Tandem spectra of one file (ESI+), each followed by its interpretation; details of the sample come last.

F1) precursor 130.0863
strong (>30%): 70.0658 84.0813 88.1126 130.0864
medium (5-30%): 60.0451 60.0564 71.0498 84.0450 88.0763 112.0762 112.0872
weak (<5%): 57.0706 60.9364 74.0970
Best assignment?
Ion C6H12NO2+, likely [M+H]+ of C6H11NO2; structure open. The spectrum may be mixed. It comes off at 1077 s. Collision energy 35.
Fragment ions: 130.0864 C6H12NO2+ precursor; 112.0762 C6H10NO+ loss of H2O; 88.0763 C4H10NO+ loss of C2H2O; 84.0813 C5H10N+ loss of CH2O2; 84.0450 C4H6NO+ loss of C2H6O; 74.0970 C4H12N+ loss of C2O2; 71.0498 C4H7O+ loss of C2H5NO; 70.0658 C4H8N+ loss of C2H4O2; 60.0451 C2H6NO+ loss of C4H6O; 57.0706 C4H9+ loss of C2H3NO2

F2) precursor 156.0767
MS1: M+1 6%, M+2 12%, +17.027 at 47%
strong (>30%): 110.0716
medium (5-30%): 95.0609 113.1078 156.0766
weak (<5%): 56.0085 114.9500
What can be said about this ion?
[M+H]+ of C6H9N3O2; a weak lead is histidine, NC(Cc1c[nH]cn1)C(=O)O or something close to it. Likely class: Carboxylic acids and derivatives. It comes off at 1077 s. Collision energy 35.
Chance of each structure for C6H9N3O2 [M+H]+: histidine, NC(Cc1c[nH]cn1)C(=O)O, p=0.46; none of these, p=0.54
Fragment ions: 156.0766 C6H10N3O2+ precursor; 110.0716 C5H8N3+ loss of CH2O2; 95.0609 C5H7N2+ loss of CH3NO2

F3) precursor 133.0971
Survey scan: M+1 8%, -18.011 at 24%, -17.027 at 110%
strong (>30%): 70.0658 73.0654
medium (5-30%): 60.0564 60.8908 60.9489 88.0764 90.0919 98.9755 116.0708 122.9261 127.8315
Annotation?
Tentatively Ornithine, NCCCC(N)C(=O)O (C5H12N2O2, [M+H]+). It comes off at 1078 s. Collision energy 35.
Chance of each structure for C5H12N2O2 [M+H]+: Ornithine, NCCCC(N)C(=O)O, p=0.52; (2-amino-2-methylpropyl) carbamate, CC(C)(N)COC(N)=O, p=0.03; none of these, p=0.45
Fragment ions: 116.0708 C5H10NO2+ loss of NH3; 90.0919 C4H12NO+ loss of HNCO; 88.0764 C4H10NO+ loss of CH3NO; 73.0654 C4H9O+ loss of CH4N2O; 70.0658 C4H8N+ loss of CH5NO2

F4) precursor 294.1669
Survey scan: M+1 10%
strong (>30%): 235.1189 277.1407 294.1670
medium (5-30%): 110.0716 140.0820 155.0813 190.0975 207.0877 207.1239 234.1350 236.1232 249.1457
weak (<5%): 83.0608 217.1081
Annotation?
Ion C12H20N7O2+, likely [M+H]+ of C12H19N7O2; structure open. It comes off at 1079 s. Collision energy 35.
Chance of each structure for C12H19N7O2 [M+H]+: N=C(N)NCCCC1NC(=O)C(Cc2cnc[nH]2)NC1=O (in silico), p=0.20; none of these, p=0.80
Fragment ions: 294.1670 C12H20N7O2+ precursor; 277.1407 C12H17N6O2+ loss of NH3; 249.1457 C11H17N6O+ loss of CH3NO; 235.1189 C11H15N4O2+ loss of CH5N3; 234.1350 C11H16N5O+ loss of CH4N2O; 217.1081 C11H13N4O+ loss of CH7N3O; 207.1239 C10H15N4O+ loss of C2H5N3O; 207.0877 C9H11N4O2+ loss of C3H9N3; 190.0975 C10H12N3O+ loss of C2H8N4O; 155.0813 C7H11N2O2+ loss of C5H9N5; 140.0820 C6H10N3O+ loss of C6H10N4O; 110.0716 C5H8N3+ loss of C7H12N4O2; 83.0608 C4H7N2+

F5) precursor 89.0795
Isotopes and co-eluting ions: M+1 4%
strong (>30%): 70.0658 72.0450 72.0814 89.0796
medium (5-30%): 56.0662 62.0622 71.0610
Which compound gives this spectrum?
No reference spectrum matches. No formula scored well. It comes off at 1080 s. Collision energy 35.

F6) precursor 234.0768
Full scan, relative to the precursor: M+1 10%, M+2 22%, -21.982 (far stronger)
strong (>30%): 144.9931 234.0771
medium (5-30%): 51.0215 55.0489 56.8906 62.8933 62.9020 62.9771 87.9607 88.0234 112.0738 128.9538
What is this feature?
Tentative composition C7H17NNaO4S+. Likely class: Organic sulfonic acids and derivatives. It comes off at 1082 s. Collision energy 35.
Chance of each structure for C7H17NO4S [M+Na]+: C[N+](C)(CCO)CCCS(=O)(=O)[O-], p=0.49; none of these, p=0.51
Fragment ions: 234.0771 C7H17NNaO4S+ precursor; 144.9931 C3H6NaO3S+ loss of C4H11NO; 112.0738 C4H11NNaO+ loss of C3H6O3S

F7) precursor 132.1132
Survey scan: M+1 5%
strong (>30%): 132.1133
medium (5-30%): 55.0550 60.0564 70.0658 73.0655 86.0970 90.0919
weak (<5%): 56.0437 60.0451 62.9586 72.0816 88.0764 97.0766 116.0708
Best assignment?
Tentatively 4-Guanidino-1-butanol, N=C(N)NCCCCO (C5H13N3O, [M+H]+). Likely class: Organonitrogen compounds. It comes off at 1083 s. Collision energy 35.
Chance of each structure for C5H13N3O [M+H]+: 4-Guanidino-1-butanol, N=C(N)NCCCCO, p=0.64; none of these, p=0.36
Fragment ions: 132.1133 C5H14N3O+ precursor; 97.0766 C5H9N2+ loss of H2O + NH3; 90.0919 C4H12NO+ loss of CH2N2; 88.0764 C4H10NO+ loss of CH4N2; 73.0655 C4H9O+ loss of CH5N3; 72.0816 C4H10N+ loss of CH4N2O; 70.0658 C4H8N+ loss of CH6N2O; 60.0451 C2H6NO+ loss of C3H8N2; 55.0550 C4H7+ loss of CH7N3O

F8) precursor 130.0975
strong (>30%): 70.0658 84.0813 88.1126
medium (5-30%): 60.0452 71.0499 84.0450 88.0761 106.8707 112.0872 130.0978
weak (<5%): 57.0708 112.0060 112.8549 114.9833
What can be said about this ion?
Ion C5H12N3O+, likely [M+H]+ of C5H11N3O; structure open. The spectrum may be mixed. It comes off at 1083 s. Collision energy 35.
Chance of each structure for C5H11N3O [M+H]+: 4-guanidinobutanal, N=C(N)NCCCC=O, p=0.09; 2-hydroxypyrrolidine-1-carboximidamide, N=C(N)N1CCCC1O, p=0.05; none of these, p=0.86
Fragment ions: 130.0978 C5H12N3O+ precursor; 112.0872 C5H10N3+ loss of H2O; 88.0761 C4H10NO+ loss of CH2N2; 84.0450 C4H6NO+ loss of CH6N2; 71.0499 C4H7O+ loss of CH5N3; 70.0658 C4H8N+ loss of CH4N2O; 60.0452 C2H6NO+ loss of C3H6N2; 57.0708 C4H9+ loss of CH3N3O

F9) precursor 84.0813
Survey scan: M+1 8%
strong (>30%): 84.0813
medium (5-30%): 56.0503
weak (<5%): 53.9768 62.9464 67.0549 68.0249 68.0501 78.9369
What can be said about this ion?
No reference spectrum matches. No formula scored well. Losses from the precursor: NH3 to 67.0549, C2H4 to 56.0503. Small ions: 68.0501 C4H6N+, 67.0549 C5H7+. It comes off at 1084 s. Collision energy 35.

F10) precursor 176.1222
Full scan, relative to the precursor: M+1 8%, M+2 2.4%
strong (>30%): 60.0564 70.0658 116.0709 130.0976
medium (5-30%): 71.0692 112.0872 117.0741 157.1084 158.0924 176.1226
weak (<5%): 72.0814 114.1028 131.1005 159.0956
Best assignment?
Tentatively Arginine, NC(N)=NCCCC(N)C(=O)O (C6H14N4O2, [M+H]+). Likely class: Carboxylic acids and derivatives. The selected precursor is its M+1 isotope peak. It comes off at 1084 s. Collision energy 35.

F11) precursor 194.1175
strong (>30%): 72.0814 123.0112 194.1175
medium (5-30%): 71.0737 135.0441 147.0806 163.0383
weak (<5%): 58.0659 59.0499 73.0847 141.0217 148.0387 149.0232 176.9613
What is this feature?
Tentative composition C11H16NO2+. This spectrum alone may not be enough to confirm it. The spectrum may be mixed. It comes off at 1085 s. Collision energy 35.
Fragment ions: 194.1175 C11H16NO2+ precursor; 147.0806 C10H11O+ loss of CH5NO; 135.0441 C8H7O2+ loss of C3H9N; 72.0814 C4H10N+ loss of C7H6O2; 58.0659 C3H8N+ loss of C8H8O2

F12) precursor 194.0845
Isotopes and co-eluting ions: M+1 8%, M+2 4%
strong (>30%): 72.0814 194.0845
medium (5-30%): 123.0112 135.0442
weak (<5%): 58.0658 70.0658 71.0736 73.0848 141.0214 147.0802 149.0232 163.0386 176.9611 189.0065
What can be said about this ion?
[M+H-H2O]+ of C7H17NO4S; a weak lead is 3-[2-hydroxypropyl(methyl)amino]propane-1-sulfonic acid, CC(O)CN(C)CCCS(=O)(=O)O or something close to it. It comes off at 1089 s. Collision energy 35.
Chance of each structure for C7H17NO4S [M+H-H2O]+: 3-[2-hydroxypropyl(methyl)amino]propane-1-sulfonic acid, CC(O)CN(C)CCCS(=O)(=O)O, p=0.27; C[N+](C)(CCO)CCCS(=O)(=O)[O-], p=0.03; none of these, p=0.70
Fragment ions: 194.0845 C7H16NO3S+ precursor; 123.0112 C3H7O3S+ loss of C4H9N; 72.0814 C4H10N+ loss of C3H6O3S

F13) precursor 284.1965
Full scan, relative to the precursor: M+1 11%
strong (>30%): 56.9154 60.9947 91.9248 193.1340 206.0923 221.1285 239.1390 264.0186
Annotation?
Tentative composition C14H26N3O3+. This scan alone may not settle the call. It comes off at 1091 s. Collision energy 35.

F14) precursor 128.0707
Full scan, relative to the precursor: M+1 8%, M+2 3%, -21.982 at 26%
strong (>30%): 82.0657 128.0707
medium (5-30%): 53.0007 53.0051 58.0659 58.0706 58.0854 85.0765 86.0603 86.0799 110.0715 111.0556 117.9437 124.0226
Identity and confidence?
Ion C6H10NO2+, likely [M+H]+ of C6H9NO2; structure open. It comes off at 1095 s. Collision energy 35.
Chance of each structure for C6H9NO2 [M+H]+: 2,3,4,5-tetrahydropyridine-2-carboxylic acid, O=C(O)C1CCCC=N1, p=0.35; 4-Methylene-proline, C=C1CNC(C(=O)O)C1, p=0.11; none of these, p=0.54
Fragment ions: 128.0707 C6H10NO2+ precursor; 86.0603 C4H8NO+ loss of C2H2O; 82.0657 C5H8N+ loss of CH2O2; 58.0659 C3H8N+ loss of C3H2O2

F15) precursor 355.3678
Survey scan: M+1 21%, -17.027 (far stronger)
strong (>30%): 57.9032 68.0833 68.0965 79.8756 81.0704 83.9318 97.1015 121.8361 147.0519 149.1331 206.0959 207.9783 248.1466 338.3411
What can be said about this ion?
Tentative composition C22H47N2O+. Some main peaks are unassigned, so the spectrum may be mixed. It comes off at 1096 s. Collision energy 35.

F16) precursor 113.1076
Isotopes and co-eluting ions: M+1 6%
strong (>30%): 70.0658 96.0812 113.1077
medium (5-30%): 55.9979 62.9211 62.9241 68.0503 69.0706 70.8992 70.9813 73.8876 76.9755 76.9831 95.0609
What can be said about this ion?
Tentative composition C6H13N2+. This spectrum alone may not be enough to confirm it. It comes off at 1100 s. Collision energy 35.
Chance of each structure for C6H12N2 [M+H]+: 6-aminohexanenitrile, N#CCCCCCN, p=0.10; none of these, p=0.90
Fragment ions: 113.1077 C6H13N2+ precursor; 96.0812 C6H10N+ loss of NH3; 70.0658 C4H8N+ loss of C2H5N; 69.0706 C5H9+ loss of CH4N2; 68.0503 C4H6N+ loss of C2H7N

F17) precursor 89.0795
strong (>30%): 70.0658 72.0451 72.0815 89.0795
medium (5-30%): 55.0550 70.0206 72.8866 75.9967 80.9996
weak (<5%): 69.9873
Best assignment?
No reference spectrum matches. No formula scored well. The spectrum may be mixed. It comes off at 1101 s. Collision energy 35.

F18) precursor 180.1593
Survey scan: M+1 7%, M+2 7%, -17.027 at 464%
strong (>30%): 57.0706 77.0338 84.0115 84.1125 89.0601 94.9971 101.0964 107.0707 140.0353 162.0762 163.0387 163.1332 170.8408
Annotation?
Tentative composition C8H22NO3+. Some main peaks are unassigned, so the spectrum may be mixed. It comes off at 1103 s. Collision energy 35.

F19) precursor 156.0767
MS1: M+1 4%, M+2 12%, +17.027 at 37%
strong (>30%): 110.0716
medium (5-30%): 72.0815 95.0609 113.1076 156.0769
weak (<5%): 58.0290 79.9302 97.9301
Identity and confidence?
[M+H]+ of C6H9N3O2; a weak lead is histidine, NC(Cc1c[nH]cn1)C(=O)O or something close to it. Likely class: Carboxylic acids and derivatives. It comes off at 1105 s. Collision energy 35.
Chance of each structure for C6H9N3O2 [M+H]+: histidine, NC(Cc1c[nH]cn1)C(=O)O, p=0.46; none of these, p=0.54
Fragment ions: 156.0769 C6H10N3O2+ precursor; 110.0716 C5H8N3+ loss of CH2O2; 95.0609 C5H7N2+ loss of CH3NO2; 72.0815 C4H10N+ loss of C2N2O2

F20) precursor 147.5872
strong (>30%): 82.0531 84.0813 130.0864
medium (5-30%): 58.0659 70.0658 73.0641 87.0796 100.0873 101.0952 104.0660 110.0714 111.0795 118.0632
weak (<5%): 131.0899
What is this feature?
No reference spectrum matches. No formula scored well. The spectrum may be mixed. It comes off at 1106 s. Collision energy 35.

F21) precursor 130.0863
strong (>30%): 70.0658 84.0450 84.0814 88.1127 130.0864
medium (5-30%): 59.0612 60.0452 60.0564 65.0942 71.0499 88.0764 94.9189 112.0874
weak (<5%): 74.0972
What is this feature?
Ion C6H12NO2+, likely [M+H]+ of C6H11NO2; structure open. The spectrum may be mixed. It comes off at 1108 s. Collision energy 35.
Fragment ions: 130.0864 C6H12NO2+ precursor; 88.0764 C4H10NO+ loss of C2H2O; 84.0814 C5H10N+ loss of CH2O2; 84.0450 C4H6NO+ loss of C2H6O; 74.0972 C4H12N+ loss of C2O2; 71.0499 C4H7O+ loss of C2H5NO; 70.0658 C4H8N+ loss of C2H4O2; 60.0452 C2H6NO+ loss of C4H6O

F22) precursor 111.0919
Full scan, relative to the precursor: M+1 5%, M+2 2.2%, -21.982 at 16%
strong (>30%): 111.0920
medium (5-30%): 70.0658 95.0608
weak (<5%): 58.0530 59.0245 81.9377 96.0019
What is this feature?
Tentative composition C6H11N2+. It comes off at 1110 s. Collision energy 35.
Fragment ions: 111.0920 C6H11N2+ precursor; 95.0608 C5H7N2+ loss of CH4; 70.0658 C4H8N+ loss of C2H3N

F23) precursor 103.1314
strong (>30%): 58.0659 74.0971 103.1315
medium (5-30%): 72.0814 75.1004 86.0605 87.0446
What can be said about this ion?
Tentatively Triethylamine, CCN(CC)CC (C6H15N, [M+H]+). Likely class: Organonitrogen compounds. The selected precursor is its M+1 isotope peak. It comes off at 1117 s. Collision energy 35.

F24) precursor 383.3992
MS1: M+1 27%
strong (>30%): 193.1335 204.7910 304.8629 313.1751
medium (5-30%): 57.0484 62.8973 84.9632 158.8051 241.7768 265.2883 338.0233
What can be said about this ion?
Tentative composition C24H51N2O+. Some main peaks are unassigned, so the spectrum may be mixed. It comes off at 1118 s. Collision energy 35.

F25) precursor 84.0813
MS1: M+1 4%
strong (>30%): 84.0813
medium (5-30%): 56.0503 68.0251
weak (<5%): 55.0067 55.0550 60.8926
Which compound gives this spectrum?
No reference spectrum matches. No formula scored well. Losses from the precursor: C2H4 to 56.0503. Small ions: 56.0503 C3H6N+, 55.0550 C4H7+. It comes off at 1125 s. Collision energy 35.

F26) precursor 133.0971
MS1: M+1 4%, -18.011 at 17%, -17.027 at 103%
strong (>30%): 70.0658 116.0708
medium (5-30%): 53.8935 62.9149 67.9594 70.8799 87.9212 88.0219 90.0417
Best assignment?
Ion C5H13N2O2+, likely [M+H]+ of C5H12N2O2; structure open. Likely class: Carboxylic acids and derivatives. This scan alone may not settle the call. It comes off at 1129 s. Collision energy 35.
Chance of each structure for C5H12N2O2 [M+H]+: Ornithine, NCCCC(N)C(=O)O, p=0.31; none of these, p=0.69
Fragment ions: 116.0708 C5H10NO2+ loss of NH3; 70.0658 C4H8N+ loss of CH5NO2

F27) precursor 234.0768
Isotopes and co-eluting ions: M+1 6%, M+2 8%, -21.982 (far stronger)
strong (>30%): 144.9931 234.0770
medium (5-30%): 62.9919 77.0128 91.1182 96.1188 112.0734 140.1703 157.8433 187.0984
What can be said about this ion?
Tentative composition C7H17NNaO4S+. It comes off at 1133 s. Collision energy 35.
Chance of each structure for C7H17NO4S [M+Na]+: C[N+](C)(CCO)CCCS(=O)(=O)[O-], p=0.14; none of these, p=0.86
Fragment ions: 234.0770 C7H17NNaO4S+ precursor; 144.9931 C3H6NaO3S+ loss of C4H11NO; 112.0734 C4H11NNaO+ loss of C3H6O3S

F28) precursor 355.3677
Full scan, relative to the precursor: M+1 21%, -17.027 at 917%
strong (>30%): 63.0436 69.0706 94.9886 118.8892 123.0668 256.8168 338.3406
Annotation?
Tentative composition C22H47N2O+. This scan alone may not settle the call. Some main peaks are unassigned, so the spectrum may be mixed. It comes off at 1139 s. Collision energy 35.

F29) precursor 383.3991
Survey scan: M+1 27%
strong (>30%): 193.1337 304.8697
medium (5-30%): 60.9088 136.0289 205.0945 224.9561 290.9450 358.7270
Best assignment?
Tentative composition C24H51N2O+. This scan alone may not settle the call. Some main peaks are unassigned, so the spectrum may be mixed. It comes off at 1139 s. Collision energy 35.

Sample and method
Species: Bacteroides fragilis
Mass spectrometer: Thermo Q-Exactive HF
This injection: time: 24 h; method: HILIC-HRMS; material: microbial cells; strain: ATCC 25285; treatment: 13C-labelled inulin tracer
Data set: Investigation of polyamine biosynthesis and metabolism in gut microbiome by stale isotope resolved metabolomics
